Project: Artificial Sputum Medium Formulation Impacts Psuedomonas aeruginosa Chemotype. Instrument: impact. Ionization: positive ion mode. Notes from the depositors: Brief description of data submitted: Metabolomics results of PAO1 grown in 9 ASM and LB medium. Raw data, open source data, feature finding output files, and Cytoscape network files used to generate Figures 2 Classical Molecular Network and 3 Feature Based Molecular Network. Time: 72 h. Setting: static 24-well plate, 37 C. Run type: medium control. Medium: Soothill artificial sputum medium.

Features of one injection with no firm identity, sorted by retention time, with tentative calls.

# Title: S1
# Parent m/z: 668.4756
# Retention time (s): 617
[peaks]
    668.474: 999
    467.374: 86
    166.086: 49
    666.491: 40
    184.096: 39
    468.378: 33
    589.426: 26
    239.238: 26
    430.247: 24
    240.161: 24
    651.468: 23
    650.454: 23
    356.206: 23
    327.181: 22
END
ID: No confident match or formula.

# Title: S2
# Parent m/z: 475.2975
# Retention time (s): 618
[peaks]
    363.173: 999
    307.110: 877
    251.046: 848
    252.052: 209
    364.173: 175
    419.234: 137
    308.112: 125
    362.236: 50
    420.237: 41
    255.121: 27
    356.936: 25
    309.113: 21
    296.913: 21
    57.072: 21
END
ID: Ion C28H44O4P+, likely [M+H]+ of C28H43O4P; structure open. Likely class: Organic phosphoric acids and derivatives. (p = 0.89).
Fragment ions: m/z 419.234 C24H36O4P+ (loss of C4H8); m/z 363.173 C20H28O4P+; m/z 307.110 C16H20O4P+; m/z 251.046 C12H12O4P+
Structure candidates for C28H43O4P [M+H]+, most likely first: 0.30 bis(2,4-ditert-butylphenyl) hydrogen phosphate, CC(C)(C)c1ccc(OP(=O)(O)Oc2ccc(C(C)(C)C)cc2C(C)(C)C)c(C(C)(C)C)c1; 0.07 bis(2,6-ditert-butylphenyl) hydrogen phosphate, CC(C)(C)c1cccc(C(C)(C)C)c1OP(=O)(O)Oc1c(C(C)(C)C)cccc1C(C)(C)C; 0.04 CC(C)(C)CC(C)(C)c1ccc(OP(=O)(O)Oc2ccc(C(C)(C)CC(C)(C)C)cc2)cc1; 0.03 bis(3,5-ditert-butylphenyl) hydrogen phosphate, CC(C)(C)c1cc(OP(=O)(O)Oc2cc(C(C)(C)C)cc(C(C)(C)C)c2)cc(C(C)(C)C)c1; 0.56 none of these

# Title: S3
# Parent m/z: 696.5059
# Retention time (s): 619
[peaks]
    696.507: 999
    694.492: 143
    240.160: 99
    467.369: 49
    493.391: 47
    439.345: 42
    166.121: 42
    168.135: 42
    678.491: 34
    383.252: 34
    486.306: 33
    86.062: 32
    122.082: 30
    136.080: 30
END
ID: Best ion formula, uncertain: C39H70NO9+. A better scan would help confirm this.

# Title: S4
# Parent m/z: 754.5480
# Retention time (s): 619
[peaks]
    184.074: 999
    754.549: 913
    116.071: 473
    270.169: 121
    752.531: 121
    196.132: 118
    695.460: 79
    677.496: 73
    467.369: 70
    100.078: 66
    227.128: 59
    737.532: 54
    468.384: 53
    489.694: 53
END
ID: Tentatively the lipid SM 36:6;O3 (C41H73N2O7P, [M+NH4]+). (p = 0.59).
Fragment ions: m/z 754.549 precursor; m/z 270.169 C14H24NO4+; m/z 227.128 C12H19O4+; m/z 116.071 C5H10NO2+

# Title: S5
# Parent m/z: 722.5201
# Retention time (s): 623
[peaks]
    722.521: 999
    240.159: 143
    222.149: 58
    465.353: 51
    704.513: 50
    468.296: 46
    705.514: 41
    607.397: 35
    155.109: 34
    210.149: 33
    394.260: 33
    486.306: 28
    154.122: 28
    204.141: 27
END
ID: Mass differences fit H2O to 704.513.

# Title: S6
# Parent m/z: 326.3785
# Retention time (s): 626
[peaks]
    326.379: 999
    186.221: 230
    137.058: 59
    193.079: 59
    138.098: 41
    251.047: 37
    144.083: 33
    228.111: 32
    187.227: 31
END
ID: [M]+ of C22H48N; a weak lead is Didecyl-dimethylammonium, CCCCCCCCCC[N+](C)(C)CCCCCCCCCC or something close to it.

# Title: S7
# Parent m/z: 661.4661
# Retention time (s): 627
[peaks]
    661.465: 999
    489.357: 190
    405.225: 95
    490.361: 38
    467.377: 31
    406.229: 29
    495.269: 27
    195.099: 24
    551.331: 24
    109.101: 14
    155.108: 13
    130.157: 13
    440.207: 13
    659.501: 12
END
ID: Best ion formula, uncertain: C37H66NaO8+. (p = 0.52).
Fragment ions: m/z 661.465 precursor; m/z 405.225 C21H34NaO6+; m/z 195.099 C9H16NaO3+; m/z 109.101 C8H13+

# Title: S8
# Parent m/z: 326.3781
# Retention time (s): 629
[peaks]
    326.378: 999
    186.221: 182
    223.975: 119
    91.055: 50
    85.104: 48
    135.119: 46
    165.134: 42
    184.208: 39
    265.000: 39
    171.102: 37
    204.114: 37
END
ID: [M]+ of C22H48N; a weak lead is Didecyl-dimethylammonium, CCCCCCCCCC[N+](C)(C)CCCCCCCCCC or something close to it.

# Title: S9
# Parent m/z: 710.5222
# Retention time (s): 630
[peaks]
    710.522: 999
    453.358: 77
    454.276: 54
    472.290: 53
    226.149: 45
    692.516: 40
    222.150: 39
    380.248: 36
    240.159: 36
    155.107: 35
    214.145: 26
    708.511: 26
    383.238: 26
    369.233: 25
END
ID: Small ions: 155.107 C9H15O2+.

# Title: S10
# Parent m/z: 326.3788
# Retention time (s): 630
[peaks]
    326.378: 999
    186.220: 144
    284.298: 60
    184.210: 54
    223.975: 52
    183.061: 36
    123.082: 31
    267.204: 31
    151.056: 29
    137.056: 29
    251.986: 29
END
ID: Best ion formula, uncertain: C22H48N+.

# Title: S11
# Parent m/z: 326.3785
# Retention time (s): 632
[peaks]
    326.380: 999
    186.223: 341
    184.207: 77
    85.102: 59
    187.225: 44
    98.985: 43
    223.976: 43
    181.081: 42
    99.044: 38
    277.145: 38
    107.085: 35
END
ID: [M]+ of C22H48N; a weak lead is Didecyl-dimethylammonium, CCCCCCCCCC[N+](C)(C)CCCCCCCCCC or something close to it.

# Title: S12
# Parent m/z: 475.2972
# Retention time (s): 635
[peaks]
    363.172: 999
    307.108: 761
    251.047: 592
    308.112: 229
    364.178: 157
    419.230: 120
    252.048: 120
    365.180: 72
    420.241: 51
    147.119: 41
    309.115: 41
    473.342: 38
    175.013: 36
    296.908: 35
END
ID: Ion C28H44O4P+, likely [M+H]+ of C28H43O4P; structure open. Likely class: Organic phosphoric acids and derivatives. (p = 0.89).
Fragment ions: m/z 363.172 C20H28O4P+; m/z 307.108 C16H20O4P+; m/z 251.047 C12H12O4P+
Structure candidates for C28H43O4P [M+H]+, most likely first: 0.30 bis(2,4-ditert-butylphenyl) hydrogen phosphate, CC(C)(C)c1ccc(OP(=O)(O)Oc2ccc(C(C)(C)C)cc2C(C)(C)C)c(C(C)(C)C)c1; 0.07 bis(2,6-ditert-butylphenyl) hydrogen phosphate, CC(C)(C)c1cccc(C(C)(C)C)c1OP(=O)(O)Oc1c(C(C)(C)C)cccc1C(C)(C)C; 0.04 CC(C)(C)CC(C)(C)c1ccc(OP(=O)(O)Oc2ccc(C(C)(C)CC(C)(C)C)cc2)cc1; 0.03 bis(3,5-ditert-butylphenyl) hydrogen phosphate, CC(C)(C)c1cc(OP(=O)(O)Oc2cc(C(C)(C)C)cc(C(C)(C)C)c2)cc(C(C)(C)C)c1; 0.56 none of these

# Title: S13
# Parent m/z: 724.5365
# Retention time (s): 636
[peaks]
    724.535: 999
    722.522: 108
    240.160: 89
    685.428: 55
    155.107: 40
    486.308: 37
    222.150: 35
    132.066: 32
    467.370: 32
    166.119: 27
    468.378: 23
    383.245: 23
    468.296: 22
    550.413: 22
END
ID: Small ions: 155.107 C9H15O2+, 132.066 C5H10NO3+.

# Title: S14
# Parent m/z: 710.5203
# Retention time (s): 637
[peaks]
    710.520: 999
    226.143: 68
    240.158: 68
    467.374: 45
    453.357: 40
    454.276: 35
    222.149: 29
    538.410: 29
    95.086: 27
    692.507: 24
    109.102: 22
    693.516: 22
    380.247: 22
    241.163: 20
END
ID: Small ions: 95.086 C7H11+.

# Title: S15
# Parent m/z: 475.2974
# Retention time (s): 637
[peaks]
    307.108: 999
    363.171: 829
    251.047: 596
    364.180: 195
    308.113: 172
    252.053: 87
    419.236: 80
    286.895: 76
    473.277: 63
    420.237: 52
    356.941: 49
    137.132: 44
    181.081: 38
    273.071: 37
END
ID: Ion C28H44O4P+, likely [M+H]+ of C28H43O4P; structure open. Likely class: Organic phosphoric acids and derivatives. (p = 0.89).
Fragment ions: m/z 419.236 C24H36O4P+ (loss of C4H8); m/z 364.180 C20H29O4P+•; m/z 363.171 C20H28O4P+; m/z 307.108 C16H20O4P+; m/z 251.047 C12H12O4P+; m/z 137.132 C10H17+
Structure candidates for C28H43O4P [M+H]+, most likely first: 0.30 bis(2,4-ditert-butylphenyl) hydrogen phosphate, CC(C)(C)c1ccc(OP(=O)(O)Oc2ccc(C(C)(C)C)cc2C(C)(C)C)c(C(C)(C)C)c1; 0.07 bis(2,6-ditert-butylphenyl) hydrogen phosphate, CC(C)(C)c1cccc(C(C)(C)C)c1OP(=O)(O)Oc1c(C(C)(C)C)cccc1C(C)(C)C; 0.04 CC(C)(C)CC(C)(C)c1ccc(OP(=O)(O)Oc2ccc(C(C)(C)CC(C)(C)C)cc2)cc1; 0.03 bis(3,5-ditert-butylphenyl) hydrogen phosphate, CC(C)(C)c1cc(OP(=O)(O)Oc2cc(C(C)(C)C)cc(C(C)(C)C)c2)cc(C(C)(C)C)c1; 0.56 none of these

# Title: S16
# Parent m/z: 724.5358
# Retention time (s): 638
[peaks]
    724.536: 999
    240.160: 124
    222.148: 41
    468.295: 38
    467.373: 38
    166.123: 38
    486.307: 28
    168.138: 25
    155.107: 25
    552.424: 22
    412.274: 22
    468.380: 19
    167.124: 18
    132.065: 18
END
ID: Small ions: 166.123 C10H16NO+, 132.065 C5H10NO3+.

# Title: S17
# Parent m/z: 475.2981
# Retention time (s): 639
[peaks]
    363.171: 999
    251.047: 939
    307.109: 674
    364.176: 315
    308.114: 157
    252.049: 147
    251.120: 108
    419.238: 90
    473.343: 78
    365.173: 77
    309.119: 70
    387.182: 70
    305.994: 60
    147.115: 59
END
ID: Ion C28H44O4P+, likely [M+H]+ of C28H43O4P; structure open. Likely class: Organic phosphoric acids and derivatives. (p = 0.88).
Fragment ions: m/z 363.171 C20H28O4P+; m/z 307.109 C16H20O4P+; m/z 251.047 C12H12O4P+
Structure candidates for C28H43O4P [M+H]+, most likely first: 0.30 bis(2,4-ditert-butylphenyl) hydrogen phosphate, CC(C)(C)c1ccc(OP(=O)(O)Oc2ccc(C(C)(C)C)cc2C(C)(C)C)c(C(C)(C)C)c1; 0.07 bis(2,6-ditert-butylphenyl) hydrogen phosphate, CC(C)(C)c1cccc(C(C)(C)C)c1OP(=O)(O)Oc1c(C(C)(C)C)cccc1C(C)(C)C; 0.04 CC(C)(C)CC(C)(C)c1ccc(OP(=O)(O)Oc2ccc(C(C)(C)CC(C)(C)C)cc2)cc1; 0.03 bis(3,5-ditert-butylphenyl) hydrogen phosphate, CC(C)(C)c1cc(OP(=O)(O)Oc2cc(C(C)(C)C)cc(C(C)(C)C)c2)cc(C(C)(C)C)c1; 0.56 none of these

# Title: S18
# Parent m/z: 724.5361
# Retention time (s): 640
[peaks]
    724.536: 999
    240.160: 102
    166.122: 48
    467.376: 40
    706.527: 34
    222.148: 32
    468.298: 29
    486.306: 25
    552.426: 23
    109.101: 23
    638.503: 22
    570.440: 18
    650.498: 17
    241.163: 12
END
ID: Mass differences fit H2O to 706.527. Tentative formulas, best first: C41H74NO9+ (score 0.89, explains 92%). The first would be C41H73NO9 as [M+H]+. Under C41H74NO9+: fragments: 706.527 C41H72NO8+, 650.498 C38H68NO7+, 638.503 C37H68NO7+, 552.426 C32H58NO6+, 486.306 C25H44NO8+, 468.298 C25H42NO7+, 467.376 C28H51O5+, 240.160 C13H22NO3+, 222.148 C13H20NO2+, 166.122 C10H16NO+, 109.101 C8H13+.

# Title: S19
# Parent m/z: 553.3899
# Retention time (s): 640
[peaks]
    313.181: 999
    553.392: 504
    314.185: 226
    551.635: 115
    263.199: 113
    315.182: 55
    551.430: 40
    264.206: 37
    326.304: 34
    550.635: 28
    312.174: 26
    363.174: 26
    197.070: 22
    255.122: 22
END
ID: Best ion formula, uncertain: C30H58NaO5S+. (p = 0.71).
Fragment ions: m/z 553.392 precursor; m/z 313.181 C15H30NaO3S+
Structure candidates for C30H58O5S [M+Na]+, most likely first: 0.37 Didodecyl 3,3'-sulphinylbispropionate, CCCCCCCCCCCCOC(=O)CC[S+]([O-])CCC(=O)OCCCCCCCCCCCC; 0.63 none of these

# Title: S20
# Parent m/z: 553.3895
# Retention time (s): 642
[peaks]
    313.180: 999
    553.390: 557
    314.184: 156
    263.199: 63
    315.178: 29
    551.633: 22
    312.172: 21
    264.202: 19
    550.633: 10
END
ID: Ion C30H58NaO5S+, likely [M+Na]+ of C30H58O5S; structure open. (p = 0.71).
Fragment ions: m/z 553.390 precursor; m/z 313.180 C15H30NaO3S+; m/z 263.199 C15H28NaO2+
Structure candidates for C30H58O5S [M+Na]+, most likely first: 0.37 Didodecyl 3,3'-sulphinylbispropionate, CCCCCCCCCCCCOC(=O)CC[S+]([O-])CCC(=O)OCCCCCCCCCCCC; 0.63 none of these

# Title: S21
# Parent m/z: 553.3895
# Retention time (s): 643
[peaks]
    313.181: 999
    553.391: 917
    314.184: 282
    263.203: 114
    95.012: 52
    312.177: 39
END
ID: Ion C30H58NaO5S+, likely [M+Na]+ of C30H58O5S; structure open. (p = 0.71).
Fragment ions: m/z 553.391 precursor; m/z 263.203 C14H31O2S+; m/z 95.012 C5H3O2+
Structure candidates for C30H58O5S [M+Na]+, most likely first: 0.37 Didodecyl 3,3'-sulphinylbispropionate, CCCCCCCCCCCCOC(=O)CC[S+]([O-])CCC(=O)OCCCCCCCCCCCC; 0.63 none of these

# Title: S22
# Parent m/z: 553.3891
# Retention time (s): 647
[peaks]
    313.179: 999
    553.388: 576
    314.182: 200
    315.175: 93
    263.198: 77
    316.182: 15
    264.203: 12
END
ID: Ion C30H58NaO5S+, likely [M+Na]+ of C30H58O5S; structure open. (p = 0.71).
Fragment ions: m/z 553.388 precursor; m/z 313.179 C15H30NaO3S+; m/z 263.198 C15H28NaO2+
Structure candidates for C30H58O5S [M+Na]+, most likely first: 0.37 Didodecyl 3,3'-sulphinylbispropionate, CCCCCCCCCCCCOC(=O)CC[S+]([O-])CCC(=O)OCCCCCCCCCCCC; 0.63 none of these

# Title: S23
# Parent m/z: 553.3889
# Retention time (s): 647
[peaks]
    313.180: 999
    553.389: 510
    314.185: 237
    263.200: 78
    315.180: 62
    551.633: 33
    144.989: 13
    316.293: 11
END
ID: Ion C30H58NaO5S+, likely [M+Na]+ of C30H58O5S; structure open. (p = 0.71).
Fragment ions: m/z 553.389 precursor; m/z 313.180 C15H30NaO3S+
Structure candidates for C30H58O5S [M+Na]+, most likely first: 0.37 Didodecyl 3,3'-sulphinylbispropionate, CCCCCCCCCCCCOC(=O)CC[S+]([O-])CCC(=O)OCCCCCCCCCCCC; 0.63 none of these

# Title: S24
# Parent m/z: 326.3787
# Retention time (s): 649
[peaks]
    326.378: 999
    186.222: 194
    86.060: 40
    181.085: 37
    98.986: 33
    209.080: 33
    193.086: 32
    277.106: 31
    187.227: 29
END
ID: [M]+ of C22H48N; a weak lead is Didecyl-dimethylammonium, CCCCCCCCCC[N+](C)(C)CCCCCCCCCC or something close to it.

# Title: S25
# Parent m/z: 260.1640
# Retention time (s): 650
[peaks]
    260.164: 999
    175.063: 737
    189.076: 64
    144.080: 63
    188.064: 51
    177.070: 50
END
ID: Tentatively 2-heptyl-3-hydroxy-4(1H)-Quinolone, CCCCCCCc1nc2ccccc2c(O)c1O (C16H21NO2, [M+H]+). Likely class: Quinolines and derivatives. (p = 0.65).
Fragment ions: m/z 260.164 precursor; m/z 175.063 C10H9NO2+•
Structure candidates for C16H21NO2 [M+H]+, most likely first: 0.65 2-heptyl-3-hydroxy-4(1H)-Quinolone, CCCCCCCc1nc2ccccc2c(O)c1O; 0.35 none of these

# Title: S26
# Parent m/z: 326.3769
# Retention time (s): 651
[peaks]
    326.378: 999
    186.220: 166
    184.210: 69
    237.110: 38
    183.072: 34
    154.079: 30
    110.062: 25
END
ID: [M]+ of C22H48N; a weak lead is Didecyl-dimethylammonium, CCCCCCCCCC[N+](C)(C)CCCCCCCCCC or something close to it.

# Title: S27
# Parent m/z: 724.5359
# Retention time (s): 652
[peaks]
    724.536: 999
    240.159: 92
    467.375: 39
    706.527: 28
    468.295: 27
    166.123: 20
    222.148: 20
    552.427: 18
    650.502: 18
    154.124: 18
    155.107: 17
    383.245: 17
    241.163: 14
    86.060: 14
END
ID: Mass differences fit H2O to 706.527. Tentative formulas, best first: C41H74NO9+ (score 0.90, explains 87%). The first would be C41H73NO9 as [M+H]+. Under C41H74NO9+: fragments: 706.527 C41H72NO8+, 650.502 C38H68NO7+, 552.427 C32H58NO6+, 468.295 C25H42NO7+, 467.375 C28H51O5+, 383.245 C21H35O6+, 240.159 C13H22NO3+, 222.148 C13H20NO2+, 166.123 C10H16NO+, 155.107 C9H15O2+, 86.060 C4H8NO+.

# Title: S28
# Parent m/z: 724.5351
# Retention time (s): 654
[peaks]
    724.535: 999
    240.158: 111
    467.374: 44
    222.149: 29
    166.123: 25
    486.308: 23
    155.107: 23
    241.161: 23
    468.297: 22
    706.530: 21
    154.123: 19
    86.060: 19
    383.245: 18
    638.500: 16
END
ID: Small ions: 155.107 C9H15O2+, 154.123 C9H16NO+, 86.060 C4H8NO+.

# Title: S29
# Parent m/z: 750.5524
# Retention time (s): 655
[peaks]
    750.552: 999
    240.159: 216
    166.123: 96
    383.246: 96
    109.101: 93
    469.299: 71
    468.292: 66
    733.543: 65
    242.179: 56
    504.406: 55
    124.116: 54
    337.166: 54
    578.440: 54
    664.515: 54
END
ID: Small ions: 109.101 C8H13+.
